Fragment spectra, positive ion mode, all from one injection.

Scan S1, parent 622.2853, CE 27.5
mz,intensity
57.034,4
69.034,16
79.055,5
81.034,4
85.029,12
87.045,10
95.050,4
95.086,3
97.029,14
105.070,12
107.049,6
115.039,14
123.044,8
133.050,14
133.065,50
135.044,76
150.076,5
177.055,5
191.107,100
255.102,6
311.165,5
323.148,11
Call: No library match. Tentative formulas, best first: C31H44NO12+, score 0.63. Under C31H44NO12+: fragment formulas: 311.165 C20H23O3+, 255.102 C16H15O3+, 191.107 C12H15O2+, 177.055 C10H9O3+, 150.076 C5H12NO4+, 135.044 C8H7O2+, 133.065 C9H9O+, 133.050 C5H9O4+, 123.044 C7H7O2+, 115.039 C5H7O3+, 107.049 C7H7O+, 105.070 C8H9+, 97.029 C5H5O2+, 87.045 C4H7O2+, 85.029 C4H5O2+, 79.055 C6H7+, 69.034 C4H5O+.

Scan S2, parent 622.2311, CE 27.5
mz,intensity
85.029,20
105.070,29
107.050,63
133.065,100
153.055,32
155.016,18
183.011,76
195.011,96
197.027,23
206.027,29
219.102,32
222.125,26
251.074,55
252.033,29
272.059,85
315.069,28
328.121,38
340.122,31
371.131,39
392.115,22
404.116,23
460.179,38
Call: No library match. Tentative formulas, best first: C30H40NO11S+, score 0.48. Neutral losses: C6H10O5 to 460.179. Fragments with one fitting formula: 153.055 C8H9O3+, 107.050 C7H7O+, 105.070 C8H9+.

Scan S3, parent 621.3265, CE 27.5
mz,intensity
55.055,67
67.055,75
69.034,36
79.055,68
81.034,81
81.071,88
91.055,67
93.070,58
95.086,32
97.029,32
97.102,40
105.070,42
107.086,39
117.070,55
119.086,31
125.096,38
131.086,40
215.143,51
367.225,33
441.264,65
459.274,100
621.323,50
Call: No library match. Formula: undetermined. Neutral losses: C6H10O5 to 459.274, C6H12O6 to 441.264. Fragments with one fitting formula: 131.086 C10H11+, 125.096 C8H13O+, 119.086 C9H11+, 117.070 C9H9+, 107.086 C8H11+, 105.070 C8H9+, 97.102 C7H13+, 97.029 C5H5O2+, 95.086 C7H11+, 93.070 C7H9+, 91.055 C7H7+, 81.071 C6H9+. Often a marker: 91.055 (benzyl or tropylium); isomers are possible.

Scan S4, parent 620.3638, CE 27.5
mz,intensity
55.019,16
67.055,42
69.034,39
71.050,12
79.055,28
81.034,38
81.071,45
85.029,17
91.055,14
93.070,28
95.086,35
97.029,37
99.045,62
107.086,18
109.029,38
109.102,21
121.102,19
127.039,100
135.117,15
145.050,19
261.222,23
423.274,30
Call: [M+NH4]+ of C30H50O12; a weak lead is CCC=CCC=CCC=CCCCCCCCC(=O)OCC1OC(CO)(OC2OC(CO)C(O)C(O)C2O)C(O)C1O or something close to it.
Candidates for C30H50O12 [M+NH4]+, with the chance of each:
  CCC=CCC=CCC=CCCCCCCCC(=O)OCC1OC(CO)(OC2OC(CO)C(O)C(O)C2O)C(O)C1O (8%)
  CCC=CCC=CCC=CCCCCCCCC(=O)OCC1OC(OC2(CO)OC(CO)C(O)C2O)C(O)C(O)C1O (7%)
  CCC=CCC=CCC=CCCCCCCCC(=O)OCC1(OC2OC(CO)C(O)C(O)C2O)OC(CO)C(O)C1O (7%)
  none of these (78%)
Peak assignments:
  423.274 C24H39O6+
  261.222 C18H29O+
  145.050 C6H9O4+
  135.117 C10H15+
  127.039 C6H7O3+
  121.102 C9H13+
  109.102 C8H13+
  109.029 C6H5O2+
  107.086 C8H11+
  99.045 C5H7O2+
  97.029 C5H5O2+
  95.086 C7H11+
  93.070 C7H9+
  91.055 C7H7+
  85.029 C4H5O2+
  81.071 C6H9+
  81.034 C5H5O+
  79.055 C6H7+
  71.050 C4H7O+
  69.034 C4H5O+
  67.055 C5H7+
  55.019 C3H3O+

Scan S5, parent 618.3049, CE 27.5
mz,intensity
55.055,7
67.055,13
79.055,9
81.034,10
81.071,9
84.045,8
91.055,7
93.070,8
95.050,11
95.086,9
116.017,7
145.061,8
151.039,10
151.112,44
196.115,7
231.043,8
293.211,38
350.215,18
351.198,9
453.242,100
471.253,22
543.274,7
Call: Ion formula probably C28H48N3O10S+.
Candidates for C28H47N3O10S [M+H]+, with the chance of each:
  CCCCCC(O)C(C=CC(=O)CCCCCCCC(=O)O)SCC(NC(=O)CCC(N)C(=O)O)C(=O)NCC(=O)O (in silico) (13%)
  none of these (87%)
Peak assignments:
  543.274 C26H43N2O8S+ loss of C2H5NO2
  471.253 C23H39N2O6S+
  453.242 C23H37N2O5S+
  350.215 C20H32NO2S+
  293.211 C18H29O3+
  196.115 C11H18NS+
  151.112 C10H15O+
  151.039 C8H7O3+
  145.061 C5H9N2O3+
  116.017 C4H6NOS+
  95.086 C7H11+
  95.050 C6H7O+
  93.070 C7H9+
  91.055 C7H7+
  84.045 C4H6NO+
  81.071 C6H9+
  81.034 C5H5O+
  79.055 C6H7+
  67.055 C5H7+
  55.055 C4H7+

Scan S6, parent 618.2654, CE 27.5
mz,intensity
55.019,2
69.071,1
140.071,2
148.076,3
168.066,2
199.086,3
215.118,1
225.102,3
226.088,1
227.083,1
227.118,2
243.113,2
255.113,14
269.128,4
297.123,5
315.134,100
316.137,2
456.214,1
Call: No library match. Tentative formulas, best first: C30H40N3O11+, score 0.19.

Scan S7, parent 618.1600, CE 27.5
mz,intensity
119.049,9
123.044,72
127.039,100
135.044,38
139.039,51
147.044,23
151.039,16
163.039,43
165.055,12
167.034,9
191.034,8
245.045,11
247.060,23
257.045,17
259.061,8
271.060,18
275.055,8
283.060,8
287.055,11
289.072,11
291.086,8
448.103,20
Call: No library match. Tentative formulas, best first: C32H28NO12+, score 0.47. Fragments with one fitting formula: 151.039 C8H7O3+, 139.039 C7H7O3+, 127.039 C6H7O3+, 123.044 C7H7O2+.

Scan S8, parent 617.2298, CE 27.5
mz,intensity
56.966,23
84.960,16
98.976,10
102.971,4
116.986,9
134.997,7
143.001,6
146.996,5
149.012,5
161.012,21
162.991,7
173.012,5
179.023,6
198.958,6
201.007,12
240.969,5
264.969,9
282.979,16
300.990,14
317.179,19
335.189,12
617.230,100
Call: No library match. Formula: undetermined.

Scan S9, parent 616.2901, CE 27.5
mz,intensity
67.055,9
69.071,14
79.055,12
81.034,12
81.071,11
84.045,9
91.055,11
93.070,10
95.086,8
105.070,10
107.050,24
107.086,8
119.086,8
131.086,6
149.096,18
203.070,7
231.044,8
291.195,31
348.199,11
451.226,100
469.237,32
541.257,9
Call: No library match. Formula: undetermined. Fragments with one fitting formula: 149.096 C10H13O+, 131.086 C10H11+, 119.086 C9H11+, 107.086 C8H11+, 107.050 C7H7O+, 105.070 C8H9+, 95.086 C7H11+, 93.070 C7H9+, 91.055 C7H7+, 84.045 C4H6NO+.

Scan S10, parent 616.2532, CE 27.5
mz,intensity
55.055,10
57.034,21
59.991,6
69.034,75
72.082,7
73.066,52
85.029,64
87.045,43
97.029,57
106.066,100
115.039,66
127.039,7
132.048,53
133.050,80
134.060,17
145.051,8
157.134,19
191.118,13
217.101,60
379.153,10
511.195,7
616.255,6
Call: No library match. Formula: undetermined. Fragments with one fitting formula: 157.134 C8H17N2O+, 145.051 C7H5N4+, 133.050 C5H9O4+, 127.039 C6H7O3+, 115.039 C5H7O3+, 106.066 C7H8N+, 97.029 C5H5O2+, 87.045 C4H7O2+, 85.029 C4H5O2+.

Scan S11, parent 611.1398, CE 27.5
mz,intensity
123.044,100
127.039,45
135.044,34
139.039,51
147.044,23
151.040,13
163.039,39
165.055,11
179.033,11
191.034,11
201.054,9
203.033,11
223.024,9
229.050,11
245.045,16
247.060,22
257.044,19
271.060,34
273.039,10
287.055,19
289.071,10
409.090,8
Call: Ion C30H27O14+, likely [M+H]+ of C30H26O14; structure open.
Peak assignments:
  289.071 C15H13O6+
  287.055 C15H11O6+
  273.039 C14H9O6+
  271.060 C15H11O5+
  257.044 C14H9O5+
  247.060 C13H11O5+
  245.045 C13H9O5+
  229.050 C13H9O4+
  223.024 C10H7O6+
  203.033 C11H7O4+
  201.054 C12H9O3+
  191.034 C10H7O4+
  179.033 C9H7O4+
  165.055 C9H9O3+
  163.039 C9H7O3+
  151.040 C8H7O3+
  147.044 C9H7O2+
  139.039 C7H7O3+
  135.044 C8H7O2+
  127.039 C6H7O3+
  123.044 C7H7O2+

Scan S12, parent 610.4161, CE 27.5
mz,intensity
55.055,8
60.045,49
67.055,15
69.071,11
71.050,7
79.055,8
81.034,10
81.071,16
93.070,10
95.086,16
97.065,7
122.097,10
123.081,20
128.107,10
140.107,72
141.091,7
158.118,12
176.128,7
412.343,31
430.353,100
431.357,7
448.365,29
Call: Tentatively the lipid HexCer 24:0;O5 (C30H59NO11, [M+H]+).
Peak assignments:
  448.365 C24H50NO6+
  430.353 C24H48NO5+
  412.343 C24H46NO4+
  176.128 C8H18NO3+
  158.118 C8H16NO2+
  141.091 C8H13O2+
  140.107 C8H14NO+
  128.107 C7H14NO+
  123.081 C8H11O+
  122.097 C8H12N+
  97.065 C6H9O+
  95.086 C7H11+
  93.070 C7H9+
  81.071 C6H9+
  81.034 C5H5O+
  79.055 C6H7+
  71.050 C4H7O+
  69.071 C5H9+
  67.055 C5H7+
  60.045 C2H6NO+
  55.055 C4H7+

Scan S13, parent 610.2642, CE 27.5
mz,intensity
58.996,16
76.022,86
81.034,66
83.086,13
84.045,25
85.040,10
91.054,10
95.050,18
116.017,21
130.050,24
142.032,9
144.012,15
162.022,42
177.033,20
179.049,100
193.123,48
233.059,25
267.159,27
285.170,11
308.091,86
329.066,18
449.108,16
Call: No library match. Formula: undetermined. Fragments with one fitting formula: 130.050 C5H8NO3+, 95.050 C6H7O+, 91.054 C7H7+, 84.045 C4H6NO+. Often a marker: 84.045 (glutamate or glutamine fragment); isomers are possible.

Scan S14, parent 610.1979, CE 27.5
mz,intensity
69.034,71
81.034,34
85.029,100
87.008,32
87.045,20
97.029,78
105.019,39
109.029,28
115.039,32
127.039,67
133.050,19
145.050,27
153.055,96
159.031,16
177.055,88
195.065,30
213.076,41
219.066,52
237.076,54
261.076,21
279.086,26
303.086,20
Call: Ion C24H36NO17+, likely [M+NH4]+ of C24H32O17; structure open.
Peak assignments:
  279.086 C14H15O6+
  261.076 C14H13O5+
  237.076 C12H13O5+
  219.066 C12H11O4+
  213.076 C10H13O5+
  195.065 C10H11O4+
  177.055 C10H9O3+
  153.055 C8H9O3+
  145.050 C6H9O4+
  133.050 C5H9O4+
  127.039 C6H7O3+
  115.039 C5H7O3+
  109.029 C6H5O2+
  105.019 C3H5O4+
  97.029 C5H5O2+
  87.045 C4H7O2+
  87.008 C3H3O3+
  85.029 C4H5O2+
  81.034 C5H5O+
  69.034 C4H5O+

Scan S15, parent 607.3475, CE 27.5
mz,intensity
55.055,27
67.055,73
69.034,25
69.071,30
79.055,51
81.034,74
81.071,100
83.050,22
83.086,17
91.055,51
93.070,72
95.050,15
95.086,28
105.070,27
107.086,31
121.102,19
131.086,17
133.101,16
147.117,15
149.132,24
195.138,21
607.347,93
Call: Ion formula probably C33H51O10+.
Peak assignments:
  607.347 C33H51O10+ (precursor)
  195.138 C12H19O2+
  149.132 C11H17+
  147.117 C11H15+
  133.101 C10H13+
  131.086 C10H11+
  121.102 C9H13+
  107.086 C8H11+
  105.070 C8H9+
  95.086 C7H11+
  95.050 C6H7O+
  93.070 C7H9+
  91.055 C7H7+
  83.086 C6H11+
  83.050 C5H7O+
  81.071 C6H9+
  81.034 C5H5O+
  79.055 C6H7+
  69.071 C5H9+
  69.034 C4H5O+
  67.055 C5H7+
  55.055 C4H7+

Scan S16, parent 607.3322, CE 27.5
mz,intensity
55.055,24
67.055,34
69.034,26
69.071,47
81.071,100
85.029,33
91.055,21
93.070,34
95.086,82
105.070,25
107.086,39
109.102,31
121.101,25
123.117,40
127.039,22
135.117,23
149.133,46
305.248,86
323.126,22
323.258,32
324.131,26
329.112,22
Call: Ion formula probably C29H51O13+.
Peak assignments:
  323.258 C20H35O3+
  305.248 C20H33O2+
  149.133 C11H17+
  135.117 C10H15+
  127.039 C6H7O3+
  123.117 C9H15+
  121.101 C9H13+
  109.102 C8H13+
  107.086 C8H11+
  105.070 C8H9+
  95.086 C7H11+
  93.070 C7H9+
  91.055 C7H7+
  85.029 C4H5O2+
  81.071 C6H9+
  69.071 C5H9+
  69.034 C4H5O+
  67.055 C5H7+
  55.055 C4H7+

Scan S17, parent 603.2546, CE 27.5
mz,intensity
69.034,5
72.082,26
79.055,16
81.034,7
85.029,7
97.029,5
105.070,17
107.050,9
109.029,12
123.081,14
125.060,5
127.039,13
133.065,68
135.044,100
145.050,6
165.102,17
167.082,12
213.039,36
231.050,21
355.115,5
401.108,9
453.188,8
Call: Ion C30H39N2O11+, likely [M+H]+ of C30H38N2O11; structure open.
Candidates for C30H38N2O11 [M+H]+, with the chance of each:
  Cc1cc(C)cc(C(=O)N(NC(=O)c2cccc(OC3OC(CO)C(OC(=O)CC(=O)O)C(O)C3O)c2C)C(C)(C)C)c1 (15%)
  Cc1cc(C)cc(C(=O)N(NC(=O)c2cccc(OC3OC(COC(=O)CC(=O)O)C(O)C(O)C3O)c2C)C(C)(C)C)c1 (11%)
  none of these (74%)
Peak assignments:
  453.188 C21H29N2O9+
  401.108 C17H21O11+
  355.115 C15H19N2O8+
  231.050 C9H11O7+
  213.039 C9H9O6+
  167.082 C8H11N2O2+
  165.102 C9H13N2O+
  145.050 C6H9O4+
  135.044 C8H7O2+
  133.065 C9H9O+
  127.039 C6H7O3+
  125.060 C7H9O2+
  123.081 C8H11O+
  109.029 C6H5O2+
  107.050 C7H7O+
  105.070 C8H9+
  97.029 C5H5O2+
  85.029 C4H5O2+
  81.034 C5H5O+
  79.055 C6H7+
  72.082 C4H10N+
  69.034 C4H5O+

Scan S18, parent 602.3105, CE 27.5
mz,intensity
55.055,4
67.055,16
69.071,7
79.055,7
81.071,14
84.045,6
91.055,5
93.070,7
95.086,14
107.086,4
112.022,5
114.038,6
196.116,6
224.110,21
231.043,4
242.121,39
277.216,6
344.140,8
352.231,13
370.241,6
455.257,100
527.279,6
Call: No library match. Formula: undetermined. Fragments with one fitting formula: 95.086 C7H11+, 93.070 C7H9+.

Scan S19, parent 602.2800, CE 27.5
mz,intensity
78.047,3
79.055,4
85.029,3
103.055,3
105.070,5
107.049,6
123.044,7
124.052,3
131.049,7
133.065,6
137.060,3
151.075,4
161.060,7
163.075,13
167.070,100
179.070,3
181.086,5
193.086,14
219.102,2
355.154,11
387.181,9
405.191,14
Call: [M+NH4]+ of C28H40O13; a weak lead is COc1cc(CC(CO)C(COC2OC(CO)C(O)C(O)C2O)Cc2cc(OC)c(O)c(OC)c2)cc(OC)c1O or something close to it. Class: Lignan glycosides.
Candidates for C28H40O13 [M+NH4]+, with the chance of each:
  COc1cc(CC(CO)C(COC2OC(CO)C(O)C(O)C2O)Cc2cc(OC)c(O)c(OC)c2)cc(OC)c1O (23%)
  COCC(Cc1cc(OC)c(O)c(OC)c1)C(COC1OC(CO)C(O)C(O)C1O)Cc1cc(O)c(O)c(OC)c1 (4%)
  COc1cc(CC(CO)C(CO)Cc2cc(OC)c(OC3OC(CO)C(O)C(O)C3O)c(OC)c2)cc(OC)c1O (3%)
  none of these (70%)
Peak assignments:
  405.191 C22H29O7+
  193.086 C11H13O3+
  181.086 C10H13O3+
  167.070 C9H11O3+
  163.075 C10H11O2+
  161.060 C10H9O2+
  133.065 C9H9O+
  131.049 C9H7O+
  123.044 C7H7O2+
  107.049 C7H7O+
  105.070 C8H9+
  79.055 C6H7+

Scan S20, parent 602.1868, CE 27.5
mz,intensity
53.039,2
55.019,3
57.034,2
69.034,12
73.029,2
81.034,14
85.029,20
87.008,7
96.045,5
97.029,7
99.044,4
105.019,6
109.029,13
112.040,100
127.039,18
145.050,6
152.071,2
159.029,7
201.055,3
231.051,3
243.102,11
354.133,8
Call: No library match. Tentative formulas, best first: C29H32NO13+, score 0.68. Under C29H32NO13+: main product ions: 354.133 C20H20NO5+, 243.102 C15H15O3+, 159.029 C6H7O5+, 145.050 C6H9O4+, 127.039 C6H7O3+, 109.029 C6H5O2+, 105.019 C3H5O4+, 99.044 C5H7O2+, 97.029 C5H5O2+, 87.008 C3H3O3+, 85.029 C4H5O2+, 81.034 C5H5O+, 69.034 C4H5O+.

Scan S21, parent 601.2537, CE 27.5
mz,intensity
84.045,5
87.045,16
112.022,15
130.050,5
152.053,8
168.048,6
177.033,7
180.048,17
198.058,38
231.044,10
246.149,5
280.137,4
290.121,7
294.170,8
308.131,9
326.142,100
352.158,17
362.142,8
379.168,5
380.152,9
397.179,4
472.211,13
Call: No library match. Tentative formulas, best first: C26H41N4O10S+, score 0.21. Neutral losses: C5H7NO3 to 472.211. Fragments with one fitting formula: 87.045 C4H7O2+.

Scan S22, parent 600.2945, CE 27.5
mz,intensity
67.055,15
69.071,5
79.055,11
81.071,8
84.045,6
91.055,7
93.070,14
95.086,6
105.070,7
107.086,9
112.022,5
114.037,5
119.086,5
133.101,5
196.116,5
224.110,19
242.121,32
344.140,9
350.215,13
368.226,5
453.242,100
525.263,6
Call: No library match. Tentative formulas, best first: C28H46N3O9S+, score 0.39. Fragments with one fitting formula: 133.101 C10H13+, 119.086 C9H11+, 107.086 C8H11+, 105.070 C8H9+, 95.086 C7H11+, 93.070 C7H9+, 91.055 C7H7+, 84.045 C4H6NO+.

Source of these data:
Source given for the study: Artocarpus heterophyllus
Acquired on: Q Exactive
Dataset: Reference metabolome of Artocarpus heterophyllus, several tissues, redundant spectra removed
